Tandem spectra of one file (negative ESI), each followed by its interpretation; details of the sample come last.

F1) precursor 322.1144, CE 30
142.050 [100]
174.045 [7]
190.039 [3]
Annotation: Best ion formula, uncertain: C12H20NO9-. Eluted at 445 s.
Annotated peaks: 142.050 = C6H8NO3-

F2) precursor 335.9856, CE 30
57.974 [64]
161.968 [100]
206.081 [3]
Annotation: Reads as inorganic or metal-containing ion. Eluted at 300 s.

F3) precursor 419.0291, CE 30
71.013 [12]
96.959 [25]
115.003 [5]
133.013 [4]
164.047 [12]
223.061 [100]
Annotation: Likely formula C15H16O12S ([M-H]-, ion C15H15O12S-). Eluted at 360 s.

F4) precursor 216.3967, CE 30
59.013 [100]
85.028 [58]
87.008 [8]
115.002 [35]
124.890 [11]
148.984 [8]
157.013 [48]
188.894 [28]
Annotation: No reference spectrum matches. No formula scored well. Eluted at 174 s.

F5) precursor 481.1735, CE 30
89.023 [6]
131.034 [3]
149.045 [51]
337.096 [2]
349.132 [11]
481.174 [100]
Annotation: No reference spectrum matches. Candidate ion formulas, none certain: C20H33O11S- (100% of fragment height). By mass alone: 89.023 C3H5O3-. Eluted at 371 s.

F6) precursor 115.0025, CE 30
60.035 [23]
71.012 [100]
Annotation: [M-H]- of C4H4O4; best candidate, uncertain: Fumaric acid, O=C(O)C=CC(=O)O. A better scan would help confirm this. Eluted at 217 s.
Annotated peaks: 71.012 = C3H3O2-
Ranked candidates for C4H4O4 [M-H]-: Fumaric acid, O=C(O)C=CC(=O)O (0.62); other (0.38)

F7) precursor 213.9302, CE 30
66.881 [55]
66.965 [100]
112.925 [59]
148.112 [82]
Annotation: Reads as inorganic or metal-containing ion. Eluted at 375 s.

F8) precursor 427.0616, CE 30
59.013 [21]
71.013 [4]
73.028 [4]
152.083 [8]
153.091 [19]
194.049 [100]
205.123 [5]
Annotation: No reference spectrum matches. Candidate ion formulas, none certain: C14H20O13P- (94% of fragment height). By mass alone: 59.013 C2H3O2-. Eluted at 382 s.

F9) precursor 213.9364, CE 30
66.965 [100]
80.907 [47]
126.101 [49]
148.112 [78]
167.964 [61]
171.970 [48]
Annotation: Reads as inorganic or metal-containing ion. Eluted at 375 s.

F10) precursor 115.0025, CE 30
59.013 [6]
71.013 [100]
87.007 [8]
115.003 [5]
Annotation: Likely formula C4H4O4 ([M-H]-, ion C4H3O4-). A better scan would help confirm this. Eluted at 298 s.
Annotated peaks: 59.013 = C2H3O2-; 71.013 = C3H3O2-; 87.007 = C3H3O3-; 115.003 = C4H3O4- (precursor)
Ranked candidates for C4H4O4 [M-H]-: Fumaric acid, O=C(O)C=CC(=O)O (0.04); Formylpyruvate, O=CCC(=O)C(=O)O (0.04); 3-hydroxyoxolane-2,4-dione, O=C1COC(=O)C1O (0.03); other (0.89)

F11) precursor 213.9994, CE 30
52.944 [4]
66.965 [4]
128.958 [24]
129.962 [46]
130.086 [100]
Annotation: Reads as inorganic or metal-containing ion. The spectrum may be mixed. Eluted at 415 s.

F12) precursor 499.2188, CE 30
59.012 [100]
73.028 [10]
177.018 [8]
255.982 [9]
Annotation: Best ion formula, uncertain: C24H35O11-. Another ion of the same compound would help confirm this. Eluted at 408 s.
Annotated peaks: 59.012 = C2H3O2-; 73.028 = C3H5O2-; 177.018 = C9H5O4-

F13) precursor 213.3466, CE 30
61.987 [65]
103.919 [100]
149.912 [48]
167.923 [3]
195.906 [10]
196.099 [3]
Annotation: Reads as inorganic or metal-containing ion. Eluted at 178 s.

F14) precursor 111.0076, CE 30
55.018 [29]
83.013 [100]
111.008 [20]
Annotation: Likely formula C5H4O3 ([M-H]-, ion C5H3O3-). A better scan would help confirm this. Eluted at 352 s.
Annotated peaks: 55.018 = C3H3O-; 83.013 = C4H3O2-; 111.008 = C5H3O3- (precursor)

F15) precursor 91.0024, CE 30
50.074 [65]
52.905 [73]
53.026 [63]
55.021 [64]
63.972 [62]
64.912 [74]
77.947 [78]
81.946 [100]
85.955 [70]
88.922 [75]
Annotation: Reads as inorganic or metal-containing ion. Eluted at 281 s.

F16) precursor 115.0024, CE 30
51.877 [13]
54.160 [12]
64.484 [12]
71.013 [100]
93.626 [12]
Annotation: Likely formula C4H4O4 ([M-H]-, ion C4H3O4-). A better scan would help confirm this. Eluted at 325 s.
Annotated peaks: 71.013 = C3H3O2-
Ranked candidates for C4H4O4 [M-H]-: Fumaric acid, O=C(O)C=CC(=O)O (0.15); 5,5-dihydroxyfuran-2-one, O=C1C=CC(O)(O)O1 (0.09); 2-formyl-3-hydroxyprop-2-enoic acid, O=CC(=CO)C(=O)O (0.07); 3-hydroxy-4-oxobut-2-enoic acid, O=CC(O)=CC(=O)O (0.06); other (0.63)

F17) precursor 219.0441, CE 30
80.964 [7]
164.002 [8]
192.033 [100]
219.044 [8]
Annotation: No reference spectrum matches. Candidate ion formulas, none certain: C7H11N2O4S- (94% of fragment height). The first would be C7H12N2O4S as [M-H]-. Assuming C7H11N2O4S-: main product ions: 192.033 C6H10NO4S-, 164.002 C4H6NO4S-, 80.964 HO3S-. Mass differences fit HCN to 192.033. Eluted at 223 s.

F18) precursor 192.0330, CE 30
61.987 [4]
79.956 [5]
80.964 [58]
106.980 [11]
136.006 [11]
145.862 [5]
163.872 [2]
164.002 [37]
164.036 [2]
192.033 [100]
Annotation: Reads as inorganic or metal-containing ion. Eluted at 225 s.

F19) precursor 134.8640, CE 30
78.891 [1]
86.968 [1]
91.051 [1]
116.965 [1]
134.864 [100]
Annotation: Reads as inorganic or metal-containing ion. Eluted at 322 s.

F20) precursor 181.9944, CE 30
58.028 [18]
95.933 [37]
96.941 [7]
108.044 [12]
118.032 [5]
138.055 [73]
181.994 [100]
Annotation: Best ion formula, uncertain: C4H8NO3S2-. Eluted at 213 s.

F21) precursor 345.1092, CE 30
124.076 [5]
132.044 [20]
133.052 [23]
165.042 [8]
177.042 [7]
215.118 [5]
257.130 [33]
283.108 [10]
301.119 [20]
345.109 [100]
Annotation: Likely formula C17H18N2O6 ([M-H]-, ion C17H17N2O6-). Eluted at 370 s.
Annotated peaks: 124.076 = C7H10NO-; 132.044 = C8H6NO-; 215.118 = C13H15N2O-; 283.108 = C16H15N2O3-; 301.119 = C16H17N2O4-; 345.109 = C17H17N2O6- (precursor)

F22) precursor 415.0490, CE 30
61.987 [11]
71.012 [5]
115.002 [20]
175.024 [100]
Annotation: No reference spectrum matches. Candidate ion formulas, none certain: C11H15N2O15- (96% of fragment height). By mass alone: 115.002 C4H3O4-. Eluted at 195 s.

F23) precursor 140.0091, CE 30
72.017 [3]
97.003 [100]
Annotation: Best ion formula, uncertain: C4H2N3O3-. Eluted at 334 s.
Annotated peaks: 97.003 = C3HN2O2-

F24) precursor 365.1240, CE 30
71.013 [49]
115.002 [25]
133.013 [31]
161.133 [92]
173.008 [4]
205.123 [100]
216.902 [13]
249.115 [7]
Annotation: Likely formula C18H22O8 ([M-H]-, ion C18H21O8-). Eluted at 379 s.
Annotated peaks: 71.013 = C3H3O2-; 115.002 = C4H3O4-; 133.013 = C4H5O5-; 161.133 = C12H17-; 205.123 = C13H17O2-

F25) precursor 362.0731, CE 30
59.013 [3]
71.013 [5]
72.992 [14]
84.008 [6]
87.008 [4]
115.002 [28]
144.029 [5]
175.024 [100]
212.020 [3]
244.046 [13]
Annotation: Best ion formula, uncertain: C13H16NO11-. Eluted at 181 s.
Annotated peaks: 71.013 = C3H3O2-; 72.992 = C2HO3-; 84.008 = C3H2NO2-; 87.008 = C3H3O3-; 115.002 = C4H3O4-; 144.029 = C5H6NO4-; 175.024 = C6H7O6-; 244.046 = C9H10NO7-

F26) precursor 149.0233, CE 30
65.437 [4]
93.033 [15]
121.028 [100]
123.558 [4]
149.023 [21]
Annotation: Best ion formula, uncertain: C8H5O3-. Eluted at 364 s.
Annotated peaks: 93.033 = C6H5O-; 121.028 = C7H5O2-; 149.023 = C8H5O3- (precursor)

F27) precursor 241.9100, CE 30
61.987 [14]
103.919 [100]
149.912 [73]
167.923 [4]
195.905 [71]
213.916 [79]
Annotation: Reads as inorganic or metal-containing ion. The spectrum may be mixed. Eluted at 177 s.

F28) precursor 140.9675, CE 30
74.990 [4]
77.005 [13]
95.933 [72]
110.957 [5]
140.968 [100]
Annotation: Reads as inorganic or metal-containing ion. Eluted at 213 s.

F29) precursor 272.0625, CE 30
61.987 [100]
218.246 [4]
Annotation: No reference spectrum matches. No formula scored well. Eluted at 464 s.

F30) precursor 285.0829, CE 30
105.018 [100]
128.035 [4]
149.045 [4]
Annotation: Tentatively O=C(OC(O)C(O)C(O)C(O)C(O)CO)C(O)CO or a related isomer (C9H18O10, [M-H]-). Eluted at 459 s.
Annotated peaks: 105.018 = C3H5O4-; 149.045 = C5H9O5-
Ranked candidates: O=C(OC(O)C(O)C(O)C(O)C(O)CO)C(O)CO as [M-H]- (0.39); O=C(OCC(O)C(O)C(O)CO)C(O)CO as [M+HCOO]- (in silico) (0.06); 3-(1,2,3,4,5,6-hexahydroxyhexoxy)-2-hydroxypropanoic acid, O=C(O)C(O)COC(O)C(O)C(O)C(O)C(O)CO as [M-H]- (0.05); other (0.50)

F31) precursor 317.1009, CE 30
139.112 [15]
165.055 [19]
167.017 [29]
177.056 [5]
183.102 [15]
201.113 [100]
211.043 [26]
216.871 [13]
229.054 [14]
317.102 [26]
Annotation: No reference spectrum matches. Candidate ion formulas, none certain: C11H22ClO8- (75% of fragment height); C12H17N2O8- (83% of fragment height). Eluted at 401 s.

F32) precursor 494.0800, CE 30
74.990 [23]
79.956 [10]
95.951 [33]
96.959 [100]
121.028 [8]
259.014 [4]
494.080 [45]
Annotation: Tentatively O=C(OCCCCC(=NOS(=O)(=O)O)SC1OC(CO)C(O)C(O)C1O)c1ccccc1 or a related isomer (C18H25NO11S2, [M-H]-). Eluted at 322 s.
Annotated peaks: 74.990 = C2H3OS-; 96.959 = HO4S-; 121.028 = C7H5O2-; 494.080 = C18H24NO11S2- (precursor)
Ranked candidates for C18H25NO11S2 [M-H]-: O=C(OCCCCC(=NOS(=O)(=O)O)SC1OC(CO)C(O)C(O)C1O)c1ccccc1 (0.41); 2-Benzoyloxy-1-ethylethyl glucosinolate, CCC(COC(=O)c1ccccc1)C(=NOS(=O)(=O)O)SC1OC(CO)C(O)C(O)C1O (0.05); other (0.54)

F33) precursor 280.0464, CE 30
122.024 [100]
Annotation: Likely formula C12H11NO7 ([M-H]-, ion C12H10NO7-). Eluted at 224 s.
Annotated peaks: 122.024 = C6H4NO2-
Ranked candidates for C12H11NO7 [M-H]-: O=C1OC(C(O)COC(=O)c2cccnc2)C(O)=C1O (0.46); O=C1OC(C(O)CO)C(OC(=O)c2cccnc2)=C1O (0.24); other (0.30)

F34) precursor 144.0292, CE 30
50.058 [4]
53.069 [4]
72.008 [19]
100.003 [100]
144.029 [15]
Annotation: Likely formula C5H7NO4 ([M-H]-, ion C5H6NO4-). A better scan would help confirm this. Eluted at 386 s.
Annotated peaks: 72.008 = C2H2NO2-; 100.003 = C3H2NO3-; 144.029 = C5H6NO4- (precursor)

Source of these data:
Organism or sample type: Arabidopsis thaliana
Instrument: Thermo Q Exactive HF hybrid Orbitrap
This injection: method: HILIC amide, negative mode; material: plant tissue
Project: Arabidopsis Nit1 knockout metabolomics
Accession: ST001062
